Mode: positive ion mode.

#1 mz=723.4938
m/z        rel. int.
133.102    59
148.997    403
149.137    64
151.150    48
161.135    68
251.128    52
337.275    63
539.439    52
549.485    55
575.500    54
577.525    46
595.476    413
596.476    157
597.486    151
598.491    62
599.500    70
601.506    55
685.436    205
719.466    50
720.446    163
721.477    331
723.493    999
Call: Ion C39H73NaO8P+, likely [M+Na]+ of C39H73O8P; structure open. Retention time: 13.6 min.

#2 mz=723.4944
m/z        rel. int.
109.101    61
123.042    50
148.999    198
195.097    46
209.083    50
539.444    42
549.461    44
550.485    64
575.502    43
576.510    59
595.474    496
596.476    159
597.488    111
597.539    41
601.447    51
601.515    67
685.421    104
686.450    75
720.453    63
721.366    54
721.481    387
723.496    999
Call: Best ion formula, uncertain: C39H73NaO8P+. A better scan would help confirm this. Retention time: 13.5 min.

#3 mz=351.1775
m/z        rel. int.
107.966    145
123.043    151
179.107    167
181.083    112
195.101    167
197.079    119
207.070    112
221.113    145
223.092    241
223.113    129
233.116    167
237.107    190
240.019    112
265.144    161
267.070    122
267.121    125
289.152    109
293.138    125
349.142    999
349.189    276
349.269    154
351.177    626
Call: Best ion formula, uncertain: C17H28NaO6+. The call may need more than this one scan. Retention time: 13.7 min.

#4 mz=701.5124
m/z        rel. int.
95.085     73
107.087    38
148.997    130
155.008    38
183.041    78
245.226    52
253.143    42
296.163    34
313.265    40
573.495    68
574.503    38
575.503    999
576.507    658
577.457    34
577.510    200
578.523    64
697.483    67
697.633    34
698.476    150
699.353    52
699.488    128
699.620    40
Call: [M+H]+ of C39H73O8P; probably 1-palmitoyl-2-linoleoyl-glycero-3-phosphoethanol, CCCCCC=CCC=CCCCCCCCC(=O)OC(COC(=O)CCCCCCCCCCCCCCC)COP(=O)(O)OCC or a near isomer. Retention time: 13.7 min.

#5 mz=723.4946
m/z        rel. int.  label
81.069     38         C6H9+
148.998    439        C2H7NaO4P+
397.172    33
443.258    31
467.248    30
549.482    37
575.503    79
576.516    68
577.519    62
595.483    88
597.483    110
598.491    56         C37H67NaO4+•
599.505    47
685.439    115
686.442    54
719.480    48
720.402    42
720.468    78
721.338    32
721.398    38
721.479    199
723.495    999        precursor
Call: [M+Na]+ of C39H73O8P; probably 1-palmitoyl-2-linoleoyl-glycero-3-phosphoethanol, CCCCCC=CCC=CCCCCCCCC(=O)OC(COC(=O)CCCCCCCCCCCCCCC)COP(=O)(O)OCC or a near isomer. Class: Glycerophospholipids. Retention time: 13.7 min.
Ranked candidates for C39H73O8P [M+Na]+: 1-palmitoyl-2-linoleoyl-glycero-3-phosphoethanol, CCCCCC=CCC=CCCCCCCCC(=O)OC(COC(=O)CCCCCCCCCCCCCCC)COP(=O)(O)OCC, p=0.20; CCCC=CCC=CCCCCCCCC(=O)OC(COC(=O)CCCCCCCCCCCCCCCCC)COP(=O)(O)OCC, p=0.11; CCCCC=CCC=CCCCCCCCC(=O)OC(COC(=O)CCCCCCCCCCCCCCCC)COP(=O)(O)OCC, p=0.10; CCCC=CCCCCCCCC(=O)OCC(COP(=O)(O)OCC)OC(=O)CCCCCCCCCC=CCCCCCCCCC, p=0.06; other, p=0.53

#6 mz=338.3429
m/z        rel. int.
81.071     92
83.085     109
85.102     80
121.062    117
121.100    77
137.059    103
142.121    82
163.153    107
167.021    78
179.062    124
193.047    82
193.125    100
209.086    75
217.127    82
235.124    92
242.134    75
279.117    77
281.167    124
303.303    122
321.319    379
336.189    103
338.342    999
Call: Composition C22H44NO+; not identified further. A better scan would help confirm this. Retention time: 13.5 min.

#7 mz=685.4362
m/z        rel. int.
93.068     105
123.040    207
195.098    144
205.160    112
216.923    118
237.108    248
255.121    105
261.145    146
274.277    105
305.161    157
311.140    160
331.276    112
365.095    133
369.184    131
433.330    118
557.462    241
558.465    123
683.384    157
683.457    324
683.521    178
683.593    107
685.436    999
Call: Composition C42H63NaO4P+; not identified further. Another ion of the same compound would help confirm this. Retention time: 13.6 min.

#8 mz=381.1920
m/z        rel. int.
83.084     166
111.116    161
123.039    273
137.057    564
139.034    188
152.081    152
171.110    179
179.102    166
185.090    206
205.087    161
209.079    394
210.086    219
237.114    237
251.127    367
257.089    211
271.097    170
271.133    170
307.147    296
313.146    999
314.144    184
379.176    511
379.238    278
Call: Small ions: 152.081 C7H10N3O+, 111.116 C8H15+. Retention time: 13.5 min.

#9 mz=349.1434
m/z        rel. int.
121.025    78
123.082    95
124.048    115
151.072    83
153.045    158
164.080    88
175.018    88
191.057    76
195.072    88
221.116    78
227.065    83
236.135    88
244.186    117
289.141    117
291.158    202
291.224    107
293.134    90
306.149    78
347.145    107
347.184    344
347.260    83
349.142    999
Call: Best ion formula, uncertain: C20H22NaO4+. Another ion of the same compound would help confirm this. Retention time: 13.7 min.

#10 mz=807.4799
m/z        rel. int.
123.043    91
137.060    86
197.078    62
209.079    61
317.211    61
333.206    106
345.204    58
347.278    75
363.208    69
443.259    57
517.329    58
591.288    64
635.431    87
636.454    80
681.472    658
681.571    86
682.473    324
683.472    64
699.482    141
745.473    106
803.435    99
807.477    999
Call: Small ions: 137.060 C8H9O2+. Retention time: 13.7 min.

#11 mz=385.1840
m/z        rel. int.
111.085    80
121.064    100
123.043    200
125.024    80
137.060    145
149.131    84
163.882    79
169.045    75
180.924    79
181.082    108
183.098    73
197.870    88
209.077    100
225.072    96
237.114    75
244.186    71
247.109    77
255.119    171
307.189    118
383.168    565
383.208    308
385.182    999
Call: Small ions: 125.024 C6H5O3+. Retention time: 13.4 min.

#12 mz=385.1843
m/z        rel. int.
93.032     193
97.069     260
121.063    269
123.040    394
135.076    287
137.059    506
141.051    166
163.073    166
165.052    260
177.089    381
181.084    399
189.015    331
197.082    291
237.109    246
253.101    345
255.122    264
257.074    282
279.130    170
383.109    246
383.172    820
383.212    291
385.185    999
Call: Best ion formula, uncertain: C19H29O8+. Much of the strong signal is not assigned to this ion. Retention time: 13.5 min.

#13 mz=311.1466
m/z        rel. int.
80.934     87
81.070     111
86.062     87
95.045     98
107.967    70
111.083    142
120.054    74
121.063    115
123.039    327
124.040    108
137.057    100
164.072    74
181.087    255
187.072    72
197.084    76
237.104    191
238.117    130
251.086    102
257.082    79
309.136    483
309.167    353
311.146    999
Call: Best ion formula, uncertain: C14H24NaO6+. A better scan would help confirm this. Retention time: 13.7 min.

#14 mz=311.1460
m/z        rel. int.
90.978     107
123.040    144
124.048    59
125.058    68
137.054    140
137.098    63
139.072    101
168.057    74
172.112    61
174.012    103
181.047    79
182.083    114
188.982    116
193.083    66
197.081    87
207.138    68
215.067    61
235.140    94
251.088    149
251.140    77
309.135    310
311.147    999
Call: Best ion formula, uncertain: C14H24NaO6+. A better scan would help confirm this. Retention time: 13.7 min.

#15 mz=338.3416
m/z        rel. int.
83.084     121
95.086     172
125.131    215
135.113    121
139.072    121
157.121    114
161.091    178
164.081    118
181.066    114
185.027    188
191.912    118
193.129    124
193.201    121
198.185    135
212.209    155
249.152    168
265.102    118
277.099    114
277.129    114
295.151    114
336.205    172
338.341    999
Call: Best ion formula, uncertain: C22H44NO+. A better scan would help confirm this. Much of the strong signal is not assigned to this ion. Retention time: 13.5 min.

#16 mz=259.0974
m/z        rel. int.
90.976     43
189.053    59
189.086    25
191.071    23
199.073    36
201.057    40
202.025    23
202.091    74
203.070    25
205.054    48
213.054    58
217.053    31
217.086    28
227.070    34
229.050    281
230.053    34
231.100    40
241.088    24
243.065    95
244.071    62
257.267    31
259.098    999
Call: Neutral losses: CH4O to 227.070, C2H2O to 217.086. Formula candidates: C15H15O4+ 0.48. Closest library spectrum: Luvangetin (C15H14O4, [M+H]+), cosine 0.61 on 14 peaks; too weak to name it. Retention time: 13.7 min.

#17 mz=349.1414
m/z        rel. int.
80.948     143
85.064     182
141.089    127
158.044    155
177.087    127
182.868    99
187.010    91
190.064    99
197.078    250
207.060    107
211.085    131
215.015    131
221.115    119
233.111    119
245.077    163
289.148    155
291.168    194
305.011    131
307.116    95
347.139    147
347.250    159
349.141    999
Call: Composition C20H22NaO4+; not identified further. Another ion of the same compound would help confirm this. Retention time: 13.8 min.

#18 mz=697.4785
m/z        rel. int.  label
97.100     165
121.095    177
123.114    132
148.997    669        C2H7NaO4P+
166.095    99
167.007    114        C2H9NaO5P+
197.080    101        C10H13O4+
281.051    195
325.157    129
441.109    137
453.095    99
549.480    127
571.467    122        C35H64NaO4+
573.460    134        C31H67NaO5P+
573.496    256
574.491    243
575.501    773        C35H68NaO4+
576.508    236
641.579    101
683.548    172
695.461    195
697.482    999        precursor
Call: [M+Na]+ of C37H71O8P; a weak lead is CCCCCCC=CCCCCCCCC(=O)OC(COC(=O)CCCCCCCCCCCCCCC)COP(=O)(O)OCC or something close to it. Class: Glycerophospholipids. Retention time: 13.5 min.
Ranked candidates for C37H71O8P [M+Na]+: CCCC=CCCCCCCCC(=O)OC(COC(=O)CCCCCCCCCCCCCCCCCC)COP(=O)(O)OCC, p=0.09; CCCCC=CCCCCCCCC(=O)OC(COC(=O)CCCCCCCCCCCCCCCCC)COP(=O)(O)OCC, p=0.09; CCCCCCC=CCCCCCCCC(=O)OC(COC(=O)CCCCCCCCCCCCCCC)COP(=O)(O)OCC, p=0.08; CCCCCC=CCCCCCCCC(=O)OC(COC(=O)CCCCCCCCCCCCCCCC)COP(=O)(O)OCC, p=0.07; CCCCCCCC=CCCCCCCCC(=O)OC(COC(=O)CCCCCCCCCCCCCC)COP(=O)(O)OCC, p=0.06; other, p=0.61

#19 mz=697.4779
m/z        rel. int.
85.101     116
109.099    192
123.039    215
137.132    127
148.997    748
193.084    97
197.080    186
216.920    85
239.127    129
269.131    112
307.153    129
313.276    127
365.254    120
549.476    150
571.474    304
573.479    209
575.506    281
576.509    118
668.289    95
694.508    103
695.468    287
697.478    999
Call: Small ions: 137.132 C10H17+, 85.101 C6H13+. Retention time: 13.5 min.

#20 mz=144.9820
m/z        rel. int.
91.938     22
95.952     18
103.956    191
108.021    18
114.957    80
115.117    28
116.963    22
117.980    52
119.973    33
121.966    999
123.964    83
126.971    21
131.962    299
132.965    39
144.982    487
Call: Likely inorganic or metal-containing ion. Retention time: 13.5 min.

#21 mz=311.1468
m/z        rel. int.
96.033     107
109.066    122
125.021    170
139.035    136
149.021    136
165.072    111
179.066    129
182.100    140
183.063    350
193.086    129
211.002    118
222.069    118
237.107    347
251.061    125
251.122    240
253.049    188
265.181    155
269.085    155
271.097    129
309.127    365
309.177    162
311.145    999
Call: Best ion formula, uncertain: C14H24NaO6+. Much of the strong signal is not assigned to this ion. Retention time: 13.8 min.

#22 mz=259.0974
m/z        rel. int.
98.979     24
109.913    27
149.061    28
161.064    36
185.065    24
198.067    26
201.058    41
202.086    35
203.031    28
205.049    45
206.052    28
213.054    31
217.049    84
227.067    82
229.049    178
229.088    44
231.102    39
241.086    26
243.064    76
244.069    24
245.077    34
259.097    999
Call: Composition C15H15O4+; not identified further. Retention time: 13.7 min.

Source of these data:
Organism: Citrus sinensis
Mass spectrometer: maXis 4G
Preparation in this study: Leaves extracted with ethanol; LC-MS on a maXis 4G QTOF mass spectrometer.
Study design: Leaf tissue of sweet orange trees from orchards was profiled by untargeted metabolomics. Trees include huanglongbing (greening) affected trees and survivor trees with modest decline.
Method: maXis 4G LC-MS
Extract: ethanol
Material: leaf
Data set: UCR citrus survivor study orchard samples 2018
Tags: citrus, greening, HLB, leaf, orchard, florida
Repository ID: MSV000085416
